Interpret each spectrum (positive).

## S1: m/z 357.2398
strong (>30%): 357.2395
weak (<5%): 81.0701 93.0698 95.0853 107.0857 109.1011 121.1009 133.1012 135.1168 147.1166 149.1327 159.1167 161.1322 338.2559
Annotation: Best ion formula, uncertain: C21H34NaO3+. A better scan would help confirm this. tR 277 s.
Ranked candidates for C21H34O3 [M+Na]+: CC(=O)C1(O)CCC2C3CCC4CC(O)CCC4(C)C3CCC21C 0.14 | other 0.86

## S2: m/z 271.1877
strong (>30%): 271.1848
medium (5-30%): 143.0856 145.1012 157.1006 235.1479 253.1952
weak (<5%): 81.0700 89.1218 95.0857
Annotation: Likely inorganic or metal-containing ion. A better scan would help confirm this. tR 278 s.

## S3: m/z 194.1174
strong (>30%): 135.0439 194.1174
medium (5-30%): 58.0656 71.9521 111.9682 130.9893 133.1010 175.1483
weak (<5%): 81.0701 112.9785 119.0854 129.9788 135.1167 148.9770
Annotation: Precursor loses C3H9N to 135.0439. C11H16NO2+; most likely C11H16NO2 as [M]+. No structure assigned. tR 281 s.
Ranked candidates for C11H16NO2 [M]+: (4-carboxyphenyl)methyl-trimethylazanium, C[N+](C)(C)Cc1ccc(C(=O)O)cc1 0.48 | (3-carboxyphenyl)methyl-trimethylazanium, C[N+](C)(C)Cc1cccc(C(=O)O)c1 0.03 | other 0.49

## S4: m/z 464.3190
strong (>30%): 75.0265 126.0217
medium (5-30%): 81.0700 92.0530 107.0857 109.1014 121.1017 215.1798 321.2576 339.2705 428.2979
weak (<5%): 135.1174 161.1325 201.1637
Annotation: Best ion formula, uncertain: C27H46NO3S+. tR 283 s.
Ranked candidates: CSCCNC(=O)CCC(C)C1CCC2C3C(O)CC4CC(=O)CCC4(C)C3CCC12C as [M+H]+ (in silico) 0.11 | CSCCNC(=O)CCC(C)C1CCC2C3C(O)C(O)C4CC(O)CCC4(C)C3CCC12C as [M+H-H2O]+ 0.04 | other 0.85

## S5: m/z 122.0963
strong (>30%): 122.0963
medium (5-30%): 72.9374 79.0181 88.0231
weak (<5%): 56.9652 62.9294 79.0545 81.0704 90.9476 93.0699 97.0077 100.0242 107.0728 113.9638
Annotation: The ion is C8H12N+. A better scan would help confirm this. tR 283 s.

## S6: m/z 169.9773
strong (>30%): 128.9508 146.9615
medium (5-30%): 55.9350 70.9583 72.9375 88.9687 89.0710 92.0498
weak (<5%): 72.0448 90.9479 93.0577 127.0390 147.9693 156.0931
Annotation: Likely inorganic or metal-containing ion. tR 287 s.

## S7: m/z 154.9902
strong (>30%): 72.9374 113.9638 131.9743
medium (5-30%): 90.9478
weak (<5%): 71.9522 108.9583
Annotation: Likely inorganic or metal-containing ion. tR 287 s.

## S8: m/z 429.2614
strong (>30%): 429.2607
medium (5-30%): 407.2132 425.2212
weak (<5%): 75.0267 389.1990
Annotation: Best ion formula, uncertain: C24H38NaO5+. A better scan would help confirm this. tR 287 s.

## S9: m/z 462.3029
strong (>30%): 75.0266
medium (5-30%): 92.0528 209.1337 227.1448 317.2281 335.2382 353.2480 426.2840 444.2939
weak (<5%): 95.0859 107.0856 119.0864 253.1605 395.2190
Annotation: Precursor loses H2O to 444.2939. [M+H-H2O]+ of C27H45NO4S; best candidate, uncertain: CSCCNC(=O)CCC(C)C1CCC2C3C(=O)CC4CC(O)CCC4(C)C3CC(O)C12C. tR 288 s.
Ranked candidates for C27H45NO4S [M+H-H2O]+: CSCCNC(=O)CCC(C)C1CCC2C3C(=O)CC4CC(O)CCC4(C)C3CC(O)C12C 0.58 | other 0.42

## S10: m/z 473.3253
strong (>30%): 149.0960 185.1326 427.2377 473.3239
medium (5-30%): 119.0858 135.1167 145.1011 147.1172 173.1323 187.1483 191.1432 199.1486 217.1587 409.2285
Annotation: C29H45O5+; most likely C29H44O5 as [M+H]+. No structure assigned. A better scan would help confirm this. tR 292 s.

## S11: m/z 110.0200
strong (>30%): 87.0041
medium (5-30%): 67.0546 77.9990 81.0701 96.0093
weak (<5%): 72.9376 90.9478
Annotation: Likely magnesium adduct ion: MgC2H4N3O+. A better scan would help confirm this. tR 294 s.

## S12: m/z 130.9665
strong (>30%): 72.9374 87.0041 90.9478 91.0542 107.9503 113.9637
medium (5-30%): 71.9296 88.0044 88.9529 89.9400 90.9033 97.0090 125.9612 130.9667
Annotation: Likely inorganic or metal-containing ion. tR 302 s.

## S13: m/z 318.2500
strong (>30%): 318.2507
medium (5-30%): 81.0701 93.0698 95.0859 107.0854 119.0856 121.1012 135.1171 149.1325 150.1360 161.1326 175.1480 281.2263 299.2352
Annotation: Best ion formula, uncertain: C21H33O2+. The selected precursor is its M+1 isotope peak. tR 305 s.

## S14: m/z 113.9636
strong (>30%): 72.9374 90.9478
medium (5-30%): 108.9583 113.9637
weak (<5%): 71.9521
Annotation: Likely iron adduct ion: FeC2H4NO+. tR 305 s.

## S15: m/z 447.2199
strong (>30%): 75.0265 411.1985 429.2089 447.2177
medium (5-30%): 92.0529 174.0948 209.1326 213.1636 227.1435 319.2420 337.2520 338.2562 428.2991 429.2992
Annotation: Precursor loses H2O to 429.2089, 2 H2O to 411.1985. tR 307 s.

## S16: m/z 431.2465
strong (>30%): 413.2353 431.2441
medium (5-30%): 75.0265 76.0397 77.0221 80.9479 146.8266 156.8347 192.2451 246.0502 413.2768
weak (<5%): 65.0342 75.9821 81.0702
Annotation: Precursor loses H2O to 413.2353. Fragments with one fitting formula: 81.0702 C6H9+, 76.0397 C2H6NO2+. tR 308 s.

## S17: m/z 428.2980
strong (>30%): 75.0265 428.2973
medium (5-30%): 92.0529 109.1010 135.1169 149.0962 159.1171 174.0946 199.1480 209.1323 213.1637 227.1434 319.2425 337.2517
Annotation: Best ion formula, uncertain: C27H42NOS+. tR 309 s.
Ranked candidates for C27H45NO3S [M+H-2H2O]+: CSCCNC(=O)CCC(C)C1CCC2C3C=CC4CC(O)CCC4(C)C3CC(O)C12C (in silico) 0.19 | other 0.81

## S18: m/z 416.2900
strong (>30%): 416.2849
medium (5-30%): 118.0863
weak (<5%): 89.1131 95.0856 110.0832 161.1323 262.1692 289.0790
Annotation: Fragments with one fitting formula: 161.1323 C12H17+, 118.0863 C5H12NO2+, 95.0856 C7H11+. Tentative formulas, best first: C24H38N3O3+, score 0.33. tR 312 s.

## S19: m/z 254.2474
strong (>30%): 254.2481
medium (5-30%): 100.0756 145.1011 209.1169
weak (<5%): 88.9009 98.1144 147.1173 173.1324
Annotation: Best ion formula, uncertain: C16H32NO+. tR 312 s.

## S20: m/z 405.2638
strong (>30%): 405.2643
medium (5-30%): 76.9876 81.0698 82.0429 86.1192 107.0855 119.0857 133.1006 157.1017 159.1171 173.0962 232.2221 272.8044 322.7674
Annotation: Best ion formula, uncertain: C24H37O5+. tR 314 s.
Ranked candidates for C24H36O5 [M+H]+: COC(=O)C(O)CC(=O)C1CCC2C3CC=C4CC(O)CCC4(C)C3CCC12C 0.10 | CC(=O)OC1CCC2(C)C(=CC(C)(O)C3C2CCC2(C)C(OC(C)=O)CCC32)C1 0.08 | CC(=O)OC1OCC2=CCC3C(C)(CCC=C(C)C)CCC(OC(C)=O)C3(C)C21 0.08 | other 0.74

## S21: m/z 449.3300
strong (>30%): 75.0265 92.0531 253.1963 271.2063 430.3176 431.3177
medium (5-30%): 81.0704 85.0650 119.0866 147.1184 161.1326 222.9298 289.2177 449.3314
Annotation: Fragments with one fitting formula: 161.1326 C12H17+, 85.0650 C5H9O+, 81.0704 C6H9+. tR 315 s.

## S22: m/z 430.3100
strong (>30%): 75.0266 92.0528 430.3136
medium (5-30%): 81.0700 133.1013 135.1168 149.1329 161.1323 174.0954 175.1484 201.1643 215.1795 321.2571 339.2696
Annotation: Fragments with one fitting formula: 161.1323 C12H17+, 149.1329 C11H17+, 135.1168 C10H15+, 133.1013 C10H13+, 81.0700 C6H9+. Tentative formulas, best first: C22H44N3O3S+, score 0.17. tR 317 s.

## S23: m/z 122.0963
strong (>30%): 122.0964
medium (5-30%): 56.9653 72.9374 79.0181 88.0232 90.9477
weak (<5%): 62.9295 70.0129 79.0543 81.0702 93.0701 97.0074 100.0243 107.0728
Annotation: The ion is C8H12N+. A better scan would help confirm this. tR 317 s.

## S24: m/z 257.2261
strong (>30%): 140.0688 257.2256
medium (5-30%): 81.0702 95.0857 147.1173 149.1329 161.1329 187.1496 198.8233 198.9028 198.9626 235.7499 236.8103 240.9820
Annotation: The ion is C19H29+. A better scan would help confirm this. tR 318 s.

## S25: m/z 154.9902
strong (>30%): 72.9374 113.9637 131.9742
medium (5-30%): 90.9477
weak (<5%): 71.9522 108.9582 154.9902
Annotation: Likely inorganic or metal-containing ion. tR 319 s.

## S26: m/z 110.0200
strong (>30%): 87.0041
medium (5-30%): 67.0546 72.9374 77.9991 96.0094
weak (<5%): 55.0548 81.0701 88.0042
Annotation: Likely magnesium adduct ion: MgC2H4N3O+. A better scan would help confirm this. tR 322 s.

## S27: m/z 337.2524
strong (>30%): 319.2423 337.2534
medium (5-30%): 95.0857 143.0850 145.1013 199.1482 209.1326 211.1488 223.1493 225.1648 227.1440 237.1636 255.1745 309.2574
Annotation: Precursor loses H2O to 319.2423, CO to 309.2574. Best ion formula, uncertain: C24H33O+. A better scan would help confirm this. tR 325 s.

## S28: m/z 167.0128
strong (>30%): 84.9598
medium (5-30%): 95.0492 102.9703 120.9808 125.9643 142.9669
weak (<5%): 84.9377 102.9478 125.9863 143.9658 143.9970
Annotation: Likely inorganic or metal-containing ion. tR 329 s.

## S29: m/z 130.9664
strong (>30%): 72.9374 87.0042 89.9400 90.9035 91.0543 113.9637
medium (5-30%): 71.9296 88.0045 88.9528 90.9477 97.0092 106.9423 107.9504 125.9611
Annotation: Likely inorganic or metal-containing ion. tR 330 s.

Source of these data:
Organism or sample type: Rattus
Instrument: Q Exactive
Preparation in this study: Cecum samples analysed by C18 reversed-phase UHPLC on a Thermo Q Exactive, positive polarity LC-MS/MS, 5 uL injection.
Material: cecum
Method: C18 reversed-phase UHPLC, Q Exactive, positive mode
Project: SEED - Rat Cecum
Tags: SEED, CMI, rat, cecum
Repository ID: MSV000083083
